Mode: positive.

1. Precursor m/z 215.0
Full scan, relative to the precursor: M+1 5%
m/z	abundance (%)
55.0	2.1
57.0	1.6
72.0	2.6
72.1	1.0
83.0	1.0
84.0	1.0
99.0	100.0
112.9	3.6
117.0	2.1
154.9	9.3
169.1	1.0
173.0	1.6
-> Likely inorganic or metal-containing ion. (p = 0.80). Retention 4.4 min.

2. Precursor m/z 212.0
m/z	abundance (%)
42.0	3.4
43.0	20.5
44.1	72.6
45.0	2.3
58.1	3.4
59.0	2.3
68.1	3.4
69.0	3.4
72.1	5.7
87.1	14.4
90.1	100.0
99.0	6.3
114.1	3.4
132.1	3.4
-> Tentative composition C4H11N3O5P+. This spectrum alone may not be enough to confirm it. (p = 0.76). Retention 5.4 min.
Chance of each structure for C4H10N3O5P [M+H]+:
- Phosphocreatine, CN(CC(=O)O)C(=N)NP(=O)(O)O, p=0.56
- not listed, p=0.44

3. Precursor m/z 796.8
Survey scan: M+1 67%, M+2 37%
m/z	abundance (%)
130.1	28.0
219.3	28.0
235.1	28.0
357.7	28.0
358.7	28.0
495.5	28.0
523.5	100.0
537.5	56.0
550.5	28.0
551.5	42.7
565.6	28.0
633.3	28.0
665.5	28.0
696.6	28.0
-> Peaks explained: 565.6 C37H73O3+, 551.5 C36H71O3+. Tentative composition C50H102NO5+. Retention 9.8 min.

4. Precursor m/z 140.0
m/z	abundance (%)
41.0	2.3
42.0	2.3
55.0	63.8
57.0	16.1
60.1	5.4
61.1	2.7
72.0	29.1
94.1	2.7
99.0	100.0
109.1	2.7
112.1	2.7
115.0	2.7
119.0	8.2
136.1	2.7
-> Likely inorganic or metal-containing ion. (p = 0.80). Retention 5.3 min.

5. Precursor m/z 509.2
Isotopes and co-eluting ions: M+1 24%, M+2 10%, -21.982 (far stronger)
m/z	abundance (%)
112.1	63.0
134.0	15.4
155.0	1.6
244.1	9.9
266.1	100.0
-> Tentative composition C16H26N10NaO8+. (p = 0.62). Retention 3.7 min.

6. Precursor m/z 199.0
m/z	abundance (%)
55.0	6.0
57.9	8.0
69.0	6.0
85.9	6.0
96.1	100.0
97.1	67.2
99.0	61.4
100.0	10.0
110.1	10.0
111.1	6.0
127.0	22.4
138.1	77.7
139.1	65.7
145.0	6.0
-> Likely inorganic or metal-containing ion. A better scan would help confirm this. (p = 0.78). Retention 4.5 min.

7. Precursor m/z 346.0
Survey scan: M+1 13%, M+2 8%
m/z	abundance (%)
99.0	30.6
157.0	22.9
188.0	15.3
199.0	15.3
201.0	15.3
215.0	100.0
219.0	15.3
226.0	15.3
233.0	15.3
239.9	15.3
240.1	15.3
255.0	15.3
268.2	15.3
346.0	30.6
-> Likely inorganic or metal-containing ion. A better scan would help confirm this. (p = 0.68). Retention 4.4 min.

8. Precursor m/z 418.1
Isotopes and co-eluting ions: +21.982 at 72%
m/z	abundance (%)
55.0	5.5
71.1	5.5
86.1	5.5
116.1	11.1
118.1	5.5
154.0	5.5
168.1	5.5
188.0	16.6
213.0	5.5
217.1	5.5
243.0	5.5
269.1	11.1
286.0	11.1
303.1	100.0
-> Assigned ions: 269.1 C20H13O+, 168.1 C5H14NO5+. Tentative composition C21H24NO8+. Retention 4.9 min.

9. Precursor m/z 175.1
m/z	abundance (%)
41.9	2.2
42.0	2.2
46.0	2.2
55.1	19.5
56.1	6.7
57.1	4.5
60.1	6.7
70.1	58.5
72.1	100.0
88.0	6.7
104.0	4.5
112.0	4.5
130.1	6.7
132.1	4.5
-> The ion is C6H15N4O2+. A better scan would help confirm this. Retention 4.5 min.

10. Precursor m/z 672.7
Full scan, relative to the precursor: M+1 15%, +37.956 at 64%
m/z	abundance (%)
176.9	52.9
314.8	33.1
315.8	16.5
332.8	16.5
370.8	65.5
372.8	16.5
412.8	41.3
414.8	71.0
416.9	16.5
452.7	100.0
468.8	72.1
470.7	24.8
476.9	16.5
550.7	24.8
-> Likely inorganic or metal-containing ion. A better scan would help confirm this. (p = 0.78). Retention 5.0 min.

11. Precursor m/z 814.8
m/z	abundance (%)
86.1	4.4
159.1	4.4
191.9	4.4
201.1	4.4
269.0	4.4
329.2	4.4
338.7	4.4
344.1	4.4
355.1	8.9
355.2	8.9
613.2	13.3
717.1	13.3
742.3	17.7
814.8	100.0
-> Likely multiply charged ion. Another ion of the same compound would help confirm this. (p = 0.90) The spectrum may be mixed. Retention 8.0 min.

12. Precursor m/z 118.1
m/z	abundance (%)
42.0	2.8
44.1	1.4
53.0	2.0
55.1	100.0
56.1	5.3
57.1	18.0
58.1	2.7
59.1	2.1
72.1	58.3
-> Tentative composition C5H12NS+. Retention 4.6 min.

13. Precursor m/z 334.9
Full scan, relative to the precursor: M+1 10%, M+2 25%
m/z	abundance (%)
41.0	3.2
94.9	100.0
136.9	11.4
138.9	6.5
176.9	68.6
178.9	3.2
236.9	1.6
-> Likely inorganic or metal-containing ion. (p = 0.80). Retention 5.0 min.

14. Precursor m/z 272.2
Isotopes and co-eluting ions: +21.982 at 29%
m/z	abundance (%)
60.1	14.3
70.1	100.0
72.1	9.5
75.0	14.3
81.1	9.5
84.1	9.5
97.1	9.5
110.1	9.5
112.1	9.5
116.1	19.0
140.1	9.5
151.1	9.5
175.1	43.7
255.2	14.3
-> Tentative composition C14H26NO4+. This spectrum alone may not be enough to confirm it. Retention 7.1 min.

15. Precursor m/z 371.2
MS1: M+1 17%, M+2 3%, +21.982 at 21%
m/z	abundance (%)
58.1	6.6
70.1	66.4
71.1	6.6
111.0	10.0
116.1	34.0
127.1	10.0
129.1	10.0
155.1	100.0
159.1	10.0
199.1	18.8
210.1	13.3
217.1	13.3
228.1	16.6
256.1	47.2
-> [2M+Na]+ of C6H14N4O2; best candidate, uncertain: Arginine, NC(N)=NCCCC(N)C(=O)O. Another ion of the same compound would help confirm this. (p = 0.52). Retention 5.7 min.

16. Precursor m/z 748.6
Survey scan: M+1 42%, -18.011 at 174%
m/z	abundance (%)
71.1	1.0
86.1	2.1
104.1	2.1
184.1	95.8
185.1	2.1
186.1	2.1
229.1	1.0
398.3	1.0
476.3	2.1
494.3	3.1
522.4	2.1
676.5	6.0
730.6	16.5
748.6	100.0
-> Peaks explained: 730.6 C41H81NO7P+, 676.5 C36H71NO8P+. The ion is C41H83NO8P+. Retention 2.3 min.

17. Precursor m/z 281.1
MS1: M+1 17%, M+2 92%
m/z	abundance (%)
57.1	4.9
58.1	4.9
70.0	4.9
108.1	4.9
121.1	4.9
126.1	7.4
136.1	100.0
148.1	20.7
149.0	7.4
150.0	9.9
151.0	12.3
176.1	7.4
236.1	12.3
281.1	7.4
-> Tentative composition C13H17N2O5+. This spectrum alone may not be enough to confirm it. (p = 0.69). Retention 2.3 min.
Chance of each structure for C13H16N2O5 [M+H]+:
- beta-aspartyl-phenylalanine, NC(CC(=O)NC(Cc1ccccc1)C(=O)O)C(=O)O, p=0.16
- Asp-Phe, NC(CC(=O)O)C(=O)NC(Cc1ccccc1)C(=O)O, p=0.10
- not listed, p=0.74

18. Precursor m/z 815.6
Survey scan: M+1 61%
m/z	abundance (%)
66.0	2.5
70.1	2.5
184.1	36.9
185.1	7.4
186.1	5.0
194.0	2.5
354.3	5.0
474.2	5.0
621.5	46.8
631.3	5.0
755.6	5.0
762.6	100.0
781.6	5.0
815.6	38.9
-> Peaks explained: 755.6 C43H80O8P+, 184.1 C12H10NO+. Tentative composition C45H88N2O8P+. Retention 2.2 min.

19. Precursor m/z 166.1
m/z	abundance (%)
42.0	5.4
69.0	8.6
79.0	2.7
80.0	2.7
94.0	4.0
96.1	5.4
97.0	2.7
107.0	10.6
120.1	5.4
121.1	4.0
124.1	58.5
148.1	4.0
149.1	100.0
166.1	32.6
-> Likely siloxane background ion. (p = 0.95). Retention 2.9 min.

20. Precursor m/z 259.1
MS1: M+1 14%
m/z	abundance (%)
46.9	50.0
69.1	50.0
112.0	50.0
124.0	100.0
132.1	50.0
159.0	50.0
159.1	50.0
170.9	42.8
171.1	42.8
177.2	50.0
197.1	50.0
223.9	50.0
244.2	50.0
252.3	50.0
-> Tentative composition C13H15N4O2+. Another ion of the same compound would help confirm this. Retention 2.9 min.

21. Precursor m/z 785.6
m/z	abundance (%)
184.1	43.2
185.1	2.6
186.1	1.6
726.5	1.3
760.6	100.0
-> Tentative composition C43H82N2O8P+. Retention 2.2 min.

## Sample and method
Sample origin: Homo sapiens
Acquired on: ABI Sciex 6600 TripleTOF
Material: breast cancer cells
Genotype: wild type
Strain: MCF-7
Sample: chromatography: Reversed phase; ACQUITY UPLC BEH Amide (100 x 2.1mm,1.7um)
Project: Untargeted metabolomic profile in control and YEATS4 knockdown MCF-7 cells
